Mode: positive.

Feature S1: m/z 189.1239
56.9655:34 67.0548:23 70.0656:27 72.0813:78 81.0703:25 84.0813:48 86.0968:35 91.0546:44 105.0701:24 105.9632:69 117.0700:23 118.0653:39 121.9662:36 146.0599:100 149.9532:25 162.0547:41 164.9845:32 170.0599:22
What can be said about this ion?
Tentative composition C8H17N2O3+. This scan alone may not settle the call. Elutes at 1.9 min.

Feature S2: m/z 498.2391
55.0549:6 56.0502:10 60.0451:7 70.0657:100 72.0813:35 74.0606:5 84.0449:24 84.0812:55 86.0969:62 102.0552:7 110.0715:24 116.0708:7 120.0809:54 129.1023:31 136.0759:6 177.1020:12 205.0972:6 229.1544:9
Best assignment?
Tentative formulas, best first: C30H32N3O4+ (score 0.14, explains 98%). Fragments with one fitting formula: 120.0809 C8H10N+, 116.0708 C5H10NO2+, 110.0715 C5H8N3+, 102.0552 C4H8NO2+, 86.0969 C5H12N+, 84.0812 C5H10N+, 84.0449 C4H6NO+, 74.0606 C3H8NO+, 72.0813 C4H10N+, 70.0657 C4H8N+, 60.0451 C2H6NO+, 56.0502 C3H6N+, 55.0549 C4H7+. Possible markers: 120.0809 (phenylalanine immonium), 110.0715 (histidine immonium), 84.0812 (lysine or pipecolate immonium). Elutes at 2.4 min.

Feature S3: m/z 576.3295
58.0658:5[C3H8N+] 59.0736:7 60.0815:11[C3H10N+] 67.0548:3 70.0657:9[C4H8N+] 71.0735:5 72.0814:4 81.0702:3 84.0812:6[C5H10N+] 86.0968:46[C5H12N+] 104.1073:86[C5H14NO+] 105.1105:4 124.9998:22[C2H6O4P+] 184.0732:100[C5H15NO4P+] 185.0771:4 368.1467:5[C14H27NO8P+] 542.3223:4 576.3272:4[C28H51NO9P+ precursor]
Identity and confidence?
C28H51NO9P+; most likely C28H50NO9P as [M+H]+. No structure assigned. Class: Glycerophospholipids. Elutes at 2.8 min.

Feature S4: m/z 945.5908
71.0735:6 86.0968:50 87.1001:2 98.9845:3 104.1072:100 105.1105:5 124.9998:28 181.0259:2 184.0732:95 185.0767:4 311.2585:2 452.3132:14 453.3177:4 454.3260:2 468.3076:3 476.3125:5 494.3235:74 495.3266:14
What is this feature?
Fragments with one fitting formula: 104.1072 C5H14NO+, 86.0968 C5H12N+. Possible markers: 104.1072 (choline). Elutes at 2.9 min.

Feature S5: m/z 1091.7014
86.0968:41[C5H12N+] 98.9844:4 104.1073:65[C5H14NO+] 105.1105:3 124.9999:27[C2H6O4P+] 184.0732:100[C5H15NO4P+] 185.0768:3 496.3394:6 522.3552:24 523.3586:5 546.3551:5 568.3390:3 569.3423:2 570.3546:11 571.3577:3 572.3702:10 596.3705:5 1091.7012:2[C56H105N2O14P2+ precursor]
Identity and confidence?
A weak lead: LPC 20:3, C28H52NO7P, [2M+H]+. This ion alone may not settle the call. Elutes at 3.0 min.

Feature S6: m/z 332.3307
55.0550:4 57.0706:9[C4H9+] 58.0658:35[C3H8N+] 60.0451:16 67.0548:5[C5H7+] 69.0705:5[C5H9+] 71.0861:7[C5H11+] 81.0704:8[C6H9+] 91.0546:100[C7H7+] 92.0579:7 93.0701:4 95.0859:9[C7H11+] 109.1016:4 240.2682:22[C16H34N+ loss of C7H8] 241.2717:3 301.2152:3 313.3289:10 332.3307:91[C23H42N+ precursor]
Which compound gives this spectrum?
Likely Benzyl-dimethyl-tetradecylammonium, CCCCCCCCCCCCCC[N+](C)(C)Cc1ccccc1 or a close isomer (C23H42N, [M]+). Class: Benzene and substituted derivatives. Elutes at 3.1 min.
Chance of each structure for C23H42N [M]+: Benzyl-dimethyl-tetradecylammonium, CCCCCCCCCCCCCC[N+](C)(C)Cc1ccccc1, p=89%; not listed, p=11%

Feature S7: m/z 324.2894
55.0549:9[C4H7+] 57.0706:3 62.0607:100[C2H8NO+] 67.0548:18[C5H7+] 69.0704:9[C5H9+] 71.0861:4 79.0546:6[C6H7+] 81.0704:17[C6H9+] 83.0858:5[C6H11+] 91.0546:3 93.0704:6[C7H9+] 95.0858:15[C7H11+] 97.1015:4[C7H13+] 105.0702:4 107.0857:4[C8H11+] 109.1014:7[C8H13+] 293.2102:16 324.2904:18[C20H38NO2+ precursor]
Which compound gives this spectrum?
A weak lead: NAE 18:2, C20H37NO2, [M+H]+. Elutes at 3.1 min.

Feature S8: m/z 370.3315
55.0549:13[C4H7+] 57.0706:9[C4H9+] 67.0548:9[C5H7+] 69.0704:7[C5H9+] 71.0860:6[C5H11+] 72.0813:100[C4H10N+] 81.0704:17[C6H9+] 83.0859:8[C6H11+] 93.0703:7[C7H9+] 95.0858:18[C7H11+] 104.0708:13[C4H10NO2+] 105.0702:8[C8H9+] 107.0857:7[C8H11+] 109.1013:11[C8H13+] 132.1019:49[C6H14NO2+] 135.1168:8[C10H15+] 147.1167:14[C11H15+] 161.1324:10[C12H17+]
Best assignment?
Tentatively 2-(heptadecanoylamino)pentanoic acid, CCCCCCCCCCCCCCCCC(=O)NC(CCC)C(=O)O or a related isomer (C22H43NO3, [M+H]+). Class: Carboxylic acids and derivatives. Elutes at 3.4 min.
Chance of each structure for C22H43NO3 [M+H]+: 2-(heptadecanoylamino)pentanoic acid, CCCCCCCCCCCCCCCCC(=O)NC(CCC)C(=O)O, p=10%; not listed, p=90%

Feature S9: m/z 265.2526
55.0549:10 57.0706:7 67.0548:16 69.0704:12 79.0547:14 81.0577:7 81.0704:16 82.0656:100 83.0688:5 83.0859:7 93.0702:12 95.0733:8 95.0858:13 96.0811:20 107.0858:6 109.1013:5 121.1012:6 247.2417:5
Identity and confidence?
Composition C18H33O+; not identified further. Elutes at 3.7 min.

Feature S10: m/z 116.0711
55.0549:4 59.0498:2 68.0500:2 70.0657:100[C4H8N+ loss of CH2O2] 71.0690:4 72.0449:2 72.0813:27[C4H10N+ loss of CO2] 72.9377:2 74.9381:3 82.9947:2 86.0717:8 87.0445:2 91.0014:1 91.9999:2 113.9637:2 114.0663:81 114.0915:7 116.0707:20[C5H10NO2+ precursor]
What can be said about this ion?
Tentative composition C5H10NO2+. This spectrum alone may not be enough to confirm it. Elutes at 6.0 min.
Chance of each structure for C5H9NO2 [M+H]+: Proline, O=C(O)C1CCCN1, p=43%; not listed, p=57%

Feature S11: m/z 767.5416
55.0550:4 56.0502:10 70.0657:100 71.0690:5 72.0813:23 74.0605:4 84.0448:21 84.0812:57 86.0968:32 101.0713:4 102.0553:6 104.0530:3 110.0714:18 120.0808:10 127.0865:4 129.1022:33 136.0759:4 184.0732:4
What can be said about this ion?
Fragments with one fitting formula: 120.0808 C8H10N+, 110.0714 C5H8N3+, 102.0553 C4H8NO2+, 86.0968 C5H12N+, 84.0812 C5H10N+, 84.0448 C4H6NO+, 72.0813 C4H10N+, 70.0657 C4H8N+, 56.0502 C3H6N+. Possible markers: 110.0714 (histidine immonium), 84.0812 (lysine or pipecolate immonium), 84.0448 (glutamate or glutamine fragment). Elutes at 6.1 min.

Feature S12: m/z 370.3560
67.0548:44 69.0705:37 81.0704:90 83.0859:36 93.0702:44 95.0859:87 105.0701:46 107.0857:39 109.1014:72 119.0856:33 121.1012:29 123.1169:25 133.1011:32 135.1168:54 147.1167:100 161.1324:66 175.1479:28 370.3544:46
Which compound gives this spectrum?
Fragments with one fitting formula: 161.1324 C12H17+, 147.1167 C11H15+, 135.1168 C10H15+, 133.1011 C10H13+, 123.1169 C9H15+, 121.1012 C9H13+, 119.0856 C9H11+, 109.1014 C8H13+, 107.0857 C8H11+, 105.0701 C8H9+, 95.0859 C7H11+, 93.0702 C7H9+, 83.0859 C6H11+, 81.0704 C6H9+, 69.0705 C5H9+, 67.0548 C5H7+. Elutes at 6.1 min.

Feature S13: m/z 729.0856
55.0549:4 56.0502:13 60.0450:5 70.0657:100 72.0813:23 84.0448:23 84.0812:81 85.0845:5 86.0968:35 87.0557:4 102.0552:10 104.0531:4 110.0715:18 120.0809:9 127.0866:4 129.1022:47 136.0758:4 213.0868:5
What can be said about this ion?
Fragments with one fitting formula: 120.0809 C8H10N+, 110.0715 C5H8N3+, 102.0552 C4H8NO2+, 86.0968 C5H12N+, 84.0812 C5H10N+, 84.0448 C4H6NO+, 72.0813 C4H10N+, 70.0657 C4H8N+, 56.0502 C3H6N+. Possible markers: 110.0715 (histidine immonium), 86.0968 (leucine or isoleucine immonium), 84.0812 (lysine or pipecolate immonium). Elutes at 6.1 min.

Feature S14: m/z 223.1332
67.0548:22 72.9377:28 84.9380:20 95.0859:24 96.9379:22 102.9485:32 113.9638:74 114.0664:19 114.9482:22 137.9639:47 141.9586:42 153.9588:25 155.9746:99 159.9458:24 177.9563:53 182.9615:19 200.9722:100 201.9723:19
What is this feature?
Fragments with one fitting formula: 95.0859 C7H11+, 67.0548 C5H7+. Elutes at 6.4 min.

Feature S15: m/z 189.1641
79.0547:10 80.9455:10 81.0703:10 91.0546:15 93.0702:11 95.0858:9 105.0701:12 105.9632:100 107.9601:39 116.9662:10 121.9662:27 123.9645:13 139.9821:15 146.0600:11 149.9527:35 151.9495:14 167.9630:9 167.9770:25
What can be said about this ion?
Tentative composition C14H21+. This spectrum alone may not be enough to confirm it. Some main peaks are unassigned, so the spectrum may be mixed. Elutes at 6.6 min.

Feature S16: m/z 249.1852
55.0548:28[C4H7+ loss of C12H18O2] 67.0548:80[C5H7+ loss of C11H18O2] 69.0704:32[C5H9+ loss of C11H16O2] 79.0547:55[C6H7+ loss of C10H18O2] 81.0703:94[C6H9+ loss of C10H16O2] 83.0859:23[C6H11+ loss of C10H14O2] 84.9602:37 91.0544:31[C7H7+ loss of C9H18O2] 93.0702:81[C7H9+ loss of C9H16O2] 95.0859:87[C7H11+ loss of C9H14O2] 107.0857:46[C8H11+ loss of C8H14O2] 109.1015:40[C8H13+ loss of C8H12O2] 121.1012:56[C9H13+ loss of C7H12O2] 135.1167:52[C10H15+ loss of C6H10O2] 136.0481:100 149.1324:27[C11H17+ loss of C5H8O2] 247.2419:75 249.1839:31[C16H25O2+ precursor]
Identity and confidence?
Composition C16H25O2+; not identified further. Elutes at 6.7 min.

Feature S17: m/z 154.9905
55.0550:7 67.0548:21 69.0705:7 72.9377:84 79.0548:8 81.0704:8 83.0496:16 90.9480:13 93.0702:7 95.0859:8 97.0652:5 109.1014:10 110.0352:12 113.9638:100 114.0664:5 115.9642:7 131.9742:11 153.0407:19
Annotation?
Probably not a sample metabolite as such: iron adduct ion, FeC4H7N2O+. Elutes at 7.5 min.

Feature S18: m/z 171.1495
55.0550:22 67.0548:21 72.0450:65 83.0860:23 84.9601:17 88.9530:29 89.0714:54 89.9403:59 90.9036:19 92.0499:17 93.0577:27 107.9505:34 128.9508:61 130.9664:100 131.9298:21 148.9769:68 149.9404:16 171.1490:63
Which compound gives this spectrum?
Tentative composition C9H19N2O+. This spectrum alone may not be enough to confirm it. Some main peaks are unassigned, so the spectrum may be mixed. Elutes at 7.5 min.

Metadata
Organism or sample type: Mus musculus
MS platform: Q Exactive Plus
Time: 10 days of treatment
Material: large intestine tissue
Health: uninfected
Treatment: none (uninfected)
Intestine segment position: B
Project: acute stage Chagas disease carnitine treatment, large intestine (positive mode)
